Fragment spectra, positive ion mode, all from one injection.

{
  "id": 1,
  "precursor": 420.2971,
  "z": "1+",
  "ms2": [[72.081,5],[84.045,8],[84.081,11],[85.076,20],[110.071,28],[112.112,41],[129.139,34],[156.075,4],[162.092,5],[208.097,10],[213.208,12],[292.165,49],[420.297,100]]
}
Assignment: Candidate ion formulas, none certain: C22H38N5O3+, score 0.75. If right, neutral C22H37N5O3, [M+H]+. If C22H38N5O3+: main product ions: 292.165 C15H22N3O3+, 208.097 C11H14NO3+, 162.092 C10H12NO+, 129.139 C7H17N2+, 112.112 C7H14N+, 110.071 C5H8N3+, 85.076 C4H9N2+, 84.081 C5H10N+, 84.045 C4H6NO+, 72.081 C4H10N+. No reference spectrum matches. RT 2.5 min. CE 32.

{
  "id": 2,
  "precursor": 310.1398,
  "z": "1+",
  "ms2": [[84.044,18,"C4H6NO+"],[84.081,5,"C5H10N+"],[110.071,10,"C5H8N3+"],[119.050,6,"C8H7O+"],[130.050,44,"C5H8NO3+"],[136.076,100,"C8H10NO+"],[147.046,8],[147.076,82,"C5H11N2O3+"],[181.098,5,"C9H13N2O2+"],[276.088,9],[293.113,10,"C14H17N2O5+"],[310.138,30,"C14H20N3O5+ precursor"]]
}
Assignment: [M+H]+ of C14H19N3O5; probably tyrosylglutamine, NC(=O)CCC(NC(=O)C(N)Cc1ccc(O)cc1)C(=O)O or a near isomer. Likely class: Carboxylic acids and derivatives. Estimated probability 0.77. RT 2.5 min. CE 32.
Candidates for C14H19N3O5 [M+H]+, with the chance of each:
tyrosylglutamine, NC(=O)CCC(NC(=O)C(N)Cc1ccc(O)cc1)C(=O)O, p=0.77
not listed, p=0.23

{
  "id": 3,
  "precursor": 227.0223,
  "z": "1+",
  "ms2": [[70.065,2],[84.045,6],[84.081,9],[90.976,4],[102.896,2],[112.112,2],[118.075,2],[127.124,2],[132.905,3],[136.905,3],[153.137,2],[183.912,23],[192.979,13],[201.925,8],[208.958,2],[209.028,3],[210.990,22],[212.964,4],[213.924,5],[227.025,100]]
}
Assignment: Reads as inorganic or metal-containing ion. Estimated probability 0.80. The spectrum may be mixed. RT 2.5 min. CE 32.

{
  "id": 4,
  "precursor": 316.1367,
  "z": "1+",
  "ms2": [[70.065,11,"C4H8N+"],[84.045,17,"C4H6NO+"],[84.080,8,"C5H10N+"],[102.055,4,"C4H8NO2+"],[107.049,5,"C7H7O+"],[116.070,5,"C5H10NO2+"],[129.104,4],[136.077,8],[143.032,15,"C4H8NaO4+"],[151.040,9,"C8H7O3+"],[154.084,6,"C6H13NNaO2+"],[156.070,4],[179.034,20,"C9H7O4+"],[196.061,5,"C9H10NO4+"],[196.095,31,"C8H15NNaO3+"],[201.061,4],[202.071,6,"C8H12NO5+"],[236.124,6],[280.120,4],[298.128,6],[316.136,100,"C12H23NNaO7+ precursor"]]
}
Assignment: Tentative composition C12H23NNaO7+. This scan alone may not settle the call. Estimated probability 0.81. The spectrum may be mixed. RT 2.5 min. CE 32.

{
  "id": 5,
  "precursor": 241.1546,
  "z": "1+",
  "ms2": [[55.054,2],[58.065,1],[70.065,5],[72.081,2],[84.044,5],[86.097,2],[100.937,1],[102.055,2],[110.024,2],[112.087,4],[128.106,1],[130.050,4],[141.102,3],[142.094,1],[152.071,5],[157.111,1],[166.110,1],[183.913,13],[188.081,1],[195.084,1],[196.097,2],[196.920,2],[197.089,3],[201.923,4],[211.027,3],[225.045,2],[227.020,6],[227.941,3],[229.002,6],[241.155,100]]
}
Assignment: Tentative composition C12H21N2O3+. This scan alone may not settle the call. RT 2.6 min. CE 32.

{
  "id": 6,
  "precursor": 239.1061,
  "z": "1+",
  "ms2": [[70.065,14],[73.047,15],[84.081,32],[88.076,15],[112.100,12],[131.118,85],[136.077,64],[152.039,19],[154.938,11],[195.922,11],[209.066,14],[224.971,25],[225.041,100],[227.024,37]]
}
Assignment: By mass alone: 131.118 C6H15N2O+, 88.076 C4H10NO+, 84.081 C5H10N+, 70.065 C4H8N+. Commonly read as 84.081 (lysine or pipecolate immonium), though other structures fit. Formula: undetermined. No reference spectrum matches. RT 2.5 min. CE 32.

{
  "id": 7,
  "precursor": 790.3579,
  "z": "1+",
  "ms2": [[72.081,52,"C4H10N+"],[84.045,31,"C4H6NO+"],[84.081,41,"C5H10N+"],[101.071,14,"C4H9N2O+"],[129.102,100,"C6H13N2O+"],[155.054,14],[209.870,14],[239.152,43,"C13H21NO3+•"],[240.137,42,"C14H16N4+•"],[262.140,23,"C10H20N3O5+"],[284.086,21],[355.163,58,"C16H19N8O2+"],[373.171,32],[449.260,15],[634.259,17],[790.360,49,"C31H52N9O15+ precursor"]]
}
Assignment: Likely formula C31H51N9O15 ([M+H]+, ion C31H52N9O15+). This scan alone may not settle the call. Estimated probability 0.88. RT 2.5 min. CE 32.

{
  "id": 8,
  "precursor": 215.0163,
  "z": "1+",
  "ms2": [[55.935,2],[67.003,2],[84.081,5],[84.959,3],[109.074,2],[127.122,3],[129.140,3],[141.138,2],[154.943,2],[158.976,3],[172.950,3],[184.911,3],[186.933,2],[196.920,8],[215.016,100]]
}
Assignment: Reads as inorganic or metal-containing ion. This scan alone may not settle the call. Estimated probability 0.78. RT 2.6 min. CE 32.

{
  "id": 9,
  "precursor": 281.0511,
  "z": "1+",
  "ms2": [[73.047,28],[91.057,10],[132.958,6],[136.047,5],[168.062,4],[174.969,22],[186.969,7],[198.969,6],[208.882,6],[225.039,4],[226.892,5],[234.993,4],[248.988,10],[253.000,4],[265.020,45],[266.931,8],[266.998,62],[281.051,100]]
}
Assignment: Reads as siloxane background ion. Estimated probability 0.95. RT 2.5 min. CE 32.

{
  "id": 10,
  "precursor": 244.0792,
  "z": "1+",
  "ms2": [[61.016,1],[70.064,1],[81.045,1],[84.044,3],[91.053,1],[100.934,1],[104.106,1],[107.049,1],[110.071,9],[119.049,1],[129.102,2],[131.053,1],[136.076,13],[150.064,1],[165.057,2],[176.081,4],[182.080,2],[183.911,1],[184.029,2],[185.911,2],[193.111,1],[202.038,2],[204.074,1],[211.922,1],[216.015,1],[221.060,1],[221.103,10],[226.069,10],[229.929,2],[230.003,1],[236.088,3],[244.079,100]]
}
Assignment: Tentative composition C8H15NNaO6+. This scan alone may not settle the call. RT 2.5 min. CE 32.

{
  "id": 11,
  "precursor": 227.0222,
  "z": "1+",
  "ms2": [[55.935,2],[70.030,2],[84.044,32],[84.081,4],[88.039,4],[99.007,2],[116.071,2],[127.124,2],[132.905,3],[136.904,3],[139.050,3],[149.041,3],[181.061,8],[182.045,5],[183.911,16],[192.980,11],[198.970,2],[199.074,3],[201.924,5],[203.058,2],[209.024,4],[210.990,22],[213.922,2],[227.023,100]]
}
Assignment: Reads as metal adduct ion. Estimated probability 0.53. RT 2.4 min. CE 32.

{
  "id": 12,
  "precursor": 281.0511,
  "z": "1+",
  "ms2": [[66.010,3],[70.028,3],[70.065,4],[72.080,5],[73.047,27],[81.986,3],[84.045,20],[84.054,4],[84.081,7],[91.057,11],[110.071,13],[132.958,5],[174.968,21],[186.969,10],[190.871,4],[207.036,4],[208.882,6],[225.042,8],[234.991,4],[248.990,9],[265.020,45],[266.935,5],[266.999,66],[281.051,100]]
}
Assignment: Reads as siloxane background ion. Estimated probability 0.95. The spectrum may be mixed. RT 2.5 min. CE 32.

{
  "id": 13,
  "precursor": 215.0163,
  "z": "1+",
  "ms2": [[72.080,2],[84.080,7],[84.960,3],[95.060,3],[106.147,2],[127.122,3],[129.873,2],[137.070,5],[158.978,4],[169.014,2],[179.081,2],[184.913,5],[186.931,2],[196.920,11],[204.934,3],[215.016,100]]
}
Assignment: Reads as metal adduct ion. Estimated probability 0.63. RT 2.5 min. CE 32.

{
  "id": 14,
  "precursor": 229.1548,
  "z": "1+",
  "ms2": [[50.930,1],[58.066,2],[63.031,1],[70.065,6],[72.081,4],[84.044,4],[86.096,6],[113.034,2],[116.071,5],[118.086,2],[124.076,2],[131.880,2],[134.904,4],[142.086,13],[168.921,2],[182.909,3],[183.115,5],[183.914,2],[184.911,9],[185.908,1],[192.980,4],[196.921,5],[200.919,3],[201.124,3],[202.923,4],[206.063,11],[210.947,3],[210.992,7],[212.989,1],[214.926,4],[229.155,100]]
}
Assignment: Ion formula C11H21N2O3+; adduct and structure open. This scan alone may not settle the call. The spectrum may be mixed. RT 2.5 min. CE 32.

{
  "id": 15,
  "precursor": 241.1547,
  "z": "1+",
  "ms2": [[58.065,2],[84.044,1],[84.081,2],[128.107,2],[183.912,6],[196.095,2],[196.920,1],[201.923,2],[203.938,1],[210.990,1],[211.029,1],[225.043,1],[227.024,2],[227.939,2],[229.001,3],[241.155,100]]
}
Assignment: Tentative composition C12H21N2O3+. This scan alone may not settle the call. RT 2.5 min. CE 32.

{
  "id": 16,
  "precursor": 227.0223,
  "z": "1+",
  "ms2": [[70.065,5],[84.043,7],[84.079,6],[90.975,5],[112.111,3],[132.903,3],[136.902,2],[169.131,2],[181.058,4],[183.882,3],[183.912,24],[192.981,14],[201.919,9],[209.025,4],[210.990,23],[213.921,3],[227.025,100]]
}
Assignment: Reads as metal adduct ion. Estimated probability 0.53. RT 2.6 min. CE 32.

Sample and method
Sample origin: Homo sapiens
Acquired on: Thermo Q Exactive HF-X Orbitrap
Sample metadata: material: seminal plasma; clinical group: normal semen quality; birth outcome: Not-live birth; seminal quality: NSQ; chromatography: Reversed phase; Acquity UPLC HSS T3 C18 (100 x 2.1mm, 1.8um)
Project: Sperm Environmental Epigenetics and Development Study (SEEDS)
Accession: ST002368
